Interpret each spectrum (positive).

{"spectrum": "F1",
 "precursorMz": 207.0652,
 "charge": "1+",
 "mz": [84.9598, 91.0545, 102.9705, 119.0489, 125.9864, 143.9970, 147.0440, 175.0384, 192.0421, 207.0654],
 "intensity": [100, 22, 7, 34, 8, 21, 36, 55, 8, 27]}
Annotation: Likely Sinapic acid, COc1cc(C=CC(=O)O)cc(OC)c1O (C11H12O5, [M+H-H2O]+). Class: Cinnamic acids and derivatives. Elutes at 2.2 min.
Ranked candidates for C11H12O5 [M+H-H2O]+: Sinapic acid, COc1cc(C=CC(=O)O)cc(OC)c1O: 0.84 | other: 0.16
Peak formulas, by exact mass: 91.0545 C7H7+ benzyl/tropylium | 119.0489 C8H7O+ loss of C3H4O3 | 147.0440 C9H7O2+ coumaroyl acylium | 175.0384 C10H7O3+ loss of CH4O | 207.0654 C11H11O4+ (precursor)

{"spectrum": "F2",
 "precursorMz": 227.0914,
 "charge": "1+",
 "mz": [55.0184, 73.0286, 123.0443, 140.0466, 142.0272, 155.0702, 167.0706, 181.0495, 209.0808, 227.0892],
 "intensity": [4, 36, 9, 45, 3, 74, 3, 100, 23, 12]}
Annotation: Likely COc1cc(C(=O)CCO)cc(OC)c1O (C11H14O5, [M+H]+). Class: Organooxygen compounds. Elutes at 2.2 min.
Ranked candidates for C11H14O5 [M+H]+: COc1cc(C(=O)CCO)cc(OC)c1O: 0.73 | other: 0.27
Peak formulas, by exact mass: 73.0286 C3H5O2+ | 123.0443 C7H7O2+ | 140.0466 C7H8O3+• | 155.0702 C8H11O3+ (*c1cc(OC)c(O)c(OC)c1) | 181.0495 C9H9O4+ loss of C2H6O | 209.0808 C11H13O4+ loss of H2O | 227.0892 C11H15O5+ (precursor)

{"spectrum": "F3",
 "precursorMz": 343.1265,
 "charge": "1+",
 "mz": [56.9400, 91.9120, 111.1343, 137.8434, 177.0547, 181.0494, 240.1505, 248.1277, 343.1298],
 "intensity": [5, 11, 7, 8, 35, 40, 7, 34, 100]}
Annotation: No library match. Ranked ion formulas (unconfirmed): C16H20N2NaO5+, score 0.14. Elutes at 2.6 min.

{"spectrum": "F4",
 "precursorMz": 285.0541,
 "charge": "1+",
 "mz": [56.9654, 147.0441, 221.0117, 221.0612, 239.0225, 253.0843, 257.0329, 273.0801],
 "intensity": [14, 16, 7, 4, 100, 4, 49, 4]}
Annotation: Reads as metal adduct ion. Elutes at 2.7 min.

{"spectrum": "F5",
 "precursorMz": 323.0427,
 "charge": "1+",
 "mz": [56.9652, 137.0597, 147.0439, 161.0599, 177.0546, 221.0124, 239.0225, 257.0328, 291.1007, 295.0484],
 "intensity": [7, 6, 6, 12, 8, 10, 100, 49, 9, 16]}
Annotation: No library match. Formula: undetermined. Losses from the precursor: CO to 295.0484. Fragments with one fitting formula: 137.0597 C8H9O2+. Elutes at 2.7 min.

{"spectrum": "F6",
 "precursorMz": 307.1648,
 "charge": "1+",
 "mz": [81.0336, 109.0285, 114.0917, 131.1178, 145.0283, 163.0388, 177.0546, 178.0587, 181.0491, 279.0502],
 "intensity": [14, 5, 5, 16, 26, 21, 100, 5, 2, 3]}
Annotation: Tentatively COc1cc(C=CC(=O)NCCCCNC(C)=O)ccc1O (C16H22N2O4, [M+H]+). Class: Cinnamic acids and derivatives. Elutes at 2.9 min.
Ranked candidates for C16H22N2O4 [M+H]+: COc1cc(C=CC(=O)NCCCCNC(C)=O)ccc1O: 0.61 | other: 0.39
Peak formulas, by exact mass: 81.0336 C5H5O+ | 109.0285 C6H5O2+ | 114.0917 C6H12NO+ | 131.1178 C6H15N2O+ | 145.0283 C9H5O2+ | 163.0388 C9H7O3+ | 177.0546 C10H9O3+

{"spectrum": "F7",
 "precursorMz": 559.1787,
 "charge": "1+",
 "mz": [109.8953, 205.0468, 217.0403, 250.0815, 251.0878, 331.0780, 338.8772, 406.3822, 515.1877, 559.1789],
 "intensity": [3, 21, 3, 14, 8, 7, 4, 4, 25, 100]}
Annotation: Ion formula probably C26H32NaO12+. Elutes at 3.0 min.
Peak formulas, by exact mass: 205.0468 C9H10NaO4+ | 250.0815 C11H15NaO5+• | 331.0780 C15H16NaO7+ | 515.1877 C25H32NaO10+ loss of CO2 | 559.1789 C26H32NaO12+ (precursor)

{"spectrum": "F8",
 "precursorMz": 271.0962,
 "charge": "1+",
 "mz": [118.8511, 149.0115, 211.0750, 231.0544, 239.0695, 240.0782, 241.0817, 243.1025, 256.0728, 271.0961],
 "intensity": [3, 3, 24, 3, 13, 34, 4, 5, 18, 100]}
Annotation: C16H15O4+; most likely C16H14O4 as [M+H]+. No structure assigned. Elutes at 3.1 min.
Ranked candidates for C16H14O4 [M+H]+: COc1cc(O)c2c(ccc3cc(OC)c(O)cc32)c1 (in silico): 0.07 | 3,5-dimethoxy-2,7-phenanthrenediol, COc1cc2c(ccc3cc(O)cc(OC)c32)cc1O: 0.06 | COc1cc(O)c2c(ccc3cc(O)c(OC)cc32)c1 (in silico): 0.03 | other: 0.84
Peak formulas, by exact mass: 211.0750 C14H11O2+ loss of C2H4O2 | 239.0695 C15H11O3+ loss of CH4O | 240.0782 C15H12O3+• | 243.1025 C15H15O3+ loss of CO | 256.0728 C15H12O4+• | 271.0961 C16H15O4+ (precursor)

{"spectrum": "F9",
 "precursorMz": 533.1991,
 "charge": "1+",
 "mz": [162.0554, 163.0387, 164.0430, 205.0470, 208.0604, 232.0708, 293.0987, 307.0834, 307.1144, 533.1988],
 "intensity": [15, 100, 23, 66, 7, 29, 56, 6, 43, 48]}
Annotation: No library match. Formula: undetermined. Elutes at 3.2 min.

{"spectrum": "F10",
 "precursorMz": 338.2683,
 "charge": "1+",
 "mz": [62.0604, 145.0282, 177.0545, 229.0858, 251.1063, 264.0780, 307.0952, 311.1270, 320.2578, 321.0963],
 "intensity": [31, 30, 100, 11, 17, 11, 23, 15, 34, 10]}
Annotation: The ion is C20H36NO3+. Elutes at 3.9 min.

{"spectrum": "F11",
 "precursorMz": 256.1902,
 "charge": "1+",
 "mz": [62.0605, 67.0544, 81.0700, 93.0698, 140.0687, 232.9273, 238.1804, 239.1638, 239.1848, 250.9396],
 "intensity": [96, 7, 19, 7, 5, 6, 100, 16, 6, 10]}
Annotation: Tentatively the lipid NAE 12:2;O (C14H25NO3, [M+H]+). Elutes at 3.9 min.
Peak formulas, by exact mass: 62.0605 C2H8NO+ | 67.0544 C5H7+ | 81.0700 C6H9+ | 93.0698 C7H9+ | 238.1804 C14H24NO2+ loss of H2O | 239.1638 C14H23O3+ loss of NH3

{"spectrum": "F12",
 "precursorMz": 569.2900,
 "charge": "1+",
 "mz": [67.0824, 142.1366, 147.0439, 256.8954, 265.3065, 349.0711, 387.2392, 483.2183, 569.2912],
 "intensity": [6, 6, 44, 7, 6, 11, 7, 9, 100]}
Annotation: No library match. Formula: undetermined. Elutes at 4.3 min.

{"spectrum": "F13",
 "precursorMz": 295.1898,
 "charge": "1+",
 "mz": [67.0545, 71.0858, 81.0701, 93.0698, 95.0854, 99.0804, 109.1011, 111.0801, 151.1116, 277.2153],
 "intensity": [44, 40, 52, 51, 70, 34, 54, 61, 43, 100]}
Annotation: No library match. Formula: undetermined. Fragments with one fitting formula: 151.1116 C10H15O+, 111.0801 C7H11O+, 109.1011 C8H13+, 99.0804 C6H11O+, 95.0854 C7H11+, 93.0698 C7H9+, 81.0701 C6H9+, 71.0858 C5H11+, 67.0545 C5H7+. Elutes at 4.6 min.

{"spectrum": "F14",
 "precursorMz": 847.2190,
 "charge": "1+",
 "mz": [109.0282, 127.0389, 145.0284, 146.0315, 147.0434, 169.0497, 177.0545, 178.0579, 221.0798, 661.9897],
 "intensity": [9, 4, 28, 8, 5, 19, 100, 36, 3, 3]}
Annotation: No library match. Formula: undetermined. Fragments with one fitting formula: 169.0497 C8H9O4+, 109.0282 C6H5O2+. Elutes at 4.8 min.

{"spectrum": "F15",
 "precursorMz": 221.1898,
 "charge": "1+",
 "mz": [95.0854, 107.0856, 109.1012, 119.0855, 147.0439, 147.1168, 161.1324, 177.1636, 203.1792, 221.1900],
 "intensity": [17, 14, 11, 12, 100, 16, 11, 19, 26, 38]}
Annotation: The ion is C15H25O+. Elutes at 4.8 min.
Peak formulas, by exact mass: 95.0854 C7H11+ | 107.0856 C8H11+ | 109.1012 C8H13+ | 119.0855 C9H11+ | 147.1168 C11H15+ loss of C4H10O | 161.1324 C12H17+ loss of C3H8O | 177.1636 C13H21+ loss of C2H4O | 203.1792 C15H23+ loss of H2O | 221.1900 C15H25O+ (precursor)

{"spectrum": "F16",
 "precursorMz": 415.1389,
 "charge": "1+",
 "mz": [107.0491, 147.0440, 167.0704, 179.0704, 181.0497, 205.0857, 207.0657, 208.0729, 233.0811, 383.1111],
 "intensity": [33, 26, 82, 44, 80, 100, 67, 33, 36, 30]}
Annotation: Ion formula probably C22H23O8+. Elutes at 5.0 min.
Peak formulas, by exact mass: 107.0491 C7H7O+ | 147.0440 C9H7O2+ | 167.0704 C9H11O3+ | 179.0704 C10H11O3+ | 181.0497 C9H9O4+ | 205.0857 C12H13O3+ | 207.0657 C11H11O4+ | 208.0729 C11H12O4+• | 233.0811 C13H13O4+

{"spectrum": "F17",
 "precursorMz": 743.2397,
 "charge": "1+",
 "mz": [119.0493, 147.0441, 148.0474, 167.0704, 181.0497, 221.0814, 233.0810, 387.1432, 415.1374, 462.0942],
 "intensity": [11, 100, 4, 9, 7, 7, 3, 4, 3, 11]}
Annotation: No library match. Ranked ion formulas (unconfirmed): C34H39N4O15+, score 0.08. Fragments with one fitting formula: 167.0704 C9H11O3+. Elutes at 5.1 min.

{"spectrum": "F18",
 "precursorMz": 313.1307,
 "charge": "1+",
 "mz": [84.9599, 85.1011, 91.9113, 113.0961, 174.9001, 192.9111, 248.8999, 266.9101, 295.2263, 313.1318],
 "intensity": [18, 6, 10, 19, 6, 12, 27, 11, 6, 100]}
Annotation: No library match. Formula: undetermined. Fragments with one fitting formula: 113.0961 C7H13O+, 85.1011 C6H13+. Elutes at 5.2 min.

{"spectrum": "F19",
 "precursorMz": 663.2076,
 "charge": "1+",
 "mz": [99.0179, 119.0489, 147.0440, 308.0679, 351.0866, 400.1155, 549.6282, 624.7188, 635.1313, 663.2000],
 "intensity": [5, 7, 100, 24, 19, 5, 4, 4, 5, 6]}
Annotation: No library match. Ranked ion formulas (unconfirmed): C35H35O13+, score 0.57. The first would be C35H34O13 as [M+H]+. Under C35H35O13+: main product ions: 351.0866 C20H15O6+, 147.0440 C9H7O2+, 119.0489 C8H7O+. Elutes at 5.2 min.

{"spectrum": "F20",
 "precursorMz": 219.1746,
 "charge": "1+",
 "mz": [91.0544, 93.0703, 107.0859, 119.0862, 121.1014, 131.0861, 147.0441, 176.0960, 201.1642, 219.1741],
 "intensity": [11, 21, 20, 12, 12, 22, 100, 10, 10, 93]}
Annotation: The ion is C15H23O+. Elutes at 5.3 min.

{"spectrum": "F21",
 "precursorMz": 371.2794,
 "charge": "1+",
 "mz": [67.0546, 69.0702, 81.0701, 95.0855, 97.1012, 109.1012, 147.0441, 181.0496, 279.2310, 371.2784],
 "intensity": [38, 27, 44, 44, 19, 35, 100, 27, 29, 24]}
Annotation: Ion formula probably C21H39O5+. This scan alone may not settle the call. Elutes at 5.3 min.
Peak formulas, by exact mass: 67.0546 C5H7+ | 69.0702 C5H9+ | 81.0701 C6H9+ | 95.0855 C7H11+ | 97.1012 C7H13+ | 109.1012 C8H13+ | 147.0441 C9H7O2+ | 279.2310 C18H31O2+ loss of C3H8O3 | 371.2784 C21H39O5+ (precursor)

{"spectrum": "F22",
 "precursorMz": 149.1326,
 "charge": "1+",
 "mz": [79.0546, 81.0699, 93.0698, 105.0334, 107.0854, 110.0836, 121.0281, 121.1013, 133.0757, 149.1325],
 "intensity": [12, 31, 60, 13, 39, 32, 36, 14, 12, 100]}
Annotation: C11H17+; most likely C11H18O as [M+H-H2O]+. No structure assigned. This scan alone may not settle the call. Elutes at 6.2 min.
Peak formulas, by exact mass: 79.0546 C6H7+ loss of C5H10 | 81.0699 C6H9+ loss of C5H8 | 93.0698 C7H9+ loss of C4H8 | 107.0854 C8H11+ loss of C3H6 | 121.1013 C9H13+ loss of C2H4 | 149.1325 C11H17+ (precursor)

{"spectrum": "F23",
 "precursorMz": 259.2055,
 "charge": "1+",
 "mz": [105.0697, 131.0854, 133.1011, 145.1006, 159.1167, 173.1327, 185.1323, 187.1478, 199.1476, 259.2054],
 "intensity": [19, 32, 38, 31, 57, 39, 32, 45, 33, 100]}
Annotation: C18H27O+; most likely C18H28O2 as [M+H-H2O]+. No structure assigned. This scan alone may not settle the call. Elutes at 6.4 min.
Peak formulas, by exact mass: 105.0697 C8H9+ | 131.0854 C10H11+ | 133.1011 C10H13+ | 145.1006 C11H13+ | 159.1167 C12H15+ | 173.1327 C13H17+ loss of C5H10O | 185.1323 C14H17+ loss of C4H10O | 187.1478 C14H19+ loss of C4H8O | 199.1476 C15H19+ loss of C3H8O | 259.2054 C18H27O+ (precursor)

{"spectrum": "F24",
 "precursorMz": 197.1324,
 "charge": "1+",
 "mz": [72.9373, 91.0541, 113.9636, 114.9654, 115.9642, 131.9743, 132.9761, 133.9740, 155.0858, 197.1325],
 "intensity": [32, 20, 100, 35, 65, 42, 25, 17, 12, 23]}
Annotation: Ion formula probably C15H17+. This scan alone may not settle the call. Much of the strong signal is not assigned to this ion. Elutes at 6.8 min.

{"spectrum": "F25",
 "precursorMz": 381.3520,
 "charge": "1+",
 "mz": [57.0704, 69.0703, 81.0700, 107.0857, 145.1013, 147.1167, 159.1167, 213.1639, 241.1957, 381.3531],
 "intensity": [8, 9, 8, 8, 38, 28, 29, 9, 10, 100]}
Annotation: Ion formula probably C28H45+. Elutes at 7.1 min.
Peak formulas, by exact mass: 57.0704 C4H9+ | 69.0703 C5H9+ | 81.0700 C6H9+ | 107.0857 C8H11+ | 145.1013 C11H13+ | 147.1167 C11H15+ | 159.1167 C12H15+ | 213.1639 C16H21+ | 241.1957 C18H25+ | 381.3531 C28H45+ (precursor)

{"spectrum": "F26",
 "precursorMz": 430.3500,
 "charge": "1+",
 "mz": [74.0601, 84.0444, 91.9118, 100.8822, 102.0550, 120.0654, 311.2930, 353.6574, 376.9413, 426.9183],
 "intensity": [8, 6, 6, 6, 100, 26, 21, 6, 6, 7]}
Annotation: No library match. Formula: undetermined. Fragments with one fitting formula: 120.0654 C4H10NO3+, 102.0550 C4H8NO2+, 84.0444 C4H6NO+, 74.0601 C3H8NO+. Elutes at 7.2 min.

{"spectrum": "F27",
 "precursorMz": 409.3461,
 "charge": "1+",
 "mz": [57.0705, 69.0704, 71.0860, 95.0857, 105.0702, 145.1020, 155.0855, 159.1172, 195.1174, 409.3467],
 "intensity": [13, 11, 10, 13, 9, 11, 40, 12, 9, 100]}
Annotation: Ion formula probably C29H45O+. Elutes at 8.3 min.
Peak formulas, by exact mass: 57.0705 C4H9+ | 69.0704 C5H9+ | 71.0860 C5H11+ | 95.0857 C7H11+ | 105.0702 C8H9+ | 145.1020 C11H13+ | 155.0855 C12H11+ | 159.1172 C12H15+ | 195.1174 C15H15+ | 409.3467 C29H45O+ (precursor)

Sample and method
Source given for the study: C57BL/6N
Instrument: Q Exactive
Preparation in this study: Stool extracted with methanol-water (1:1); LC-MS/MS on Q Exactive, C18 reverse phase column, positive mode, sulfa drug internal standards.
Sample metadata: latitude and longitude as deposited: 42.06 N, 87.67 W; material: rodent bedding; method: C18 reverse phase, positive mode, Q Exactive; time: surgery; extract: methanol-water (1:1)
Title: ONR Primary - Stool
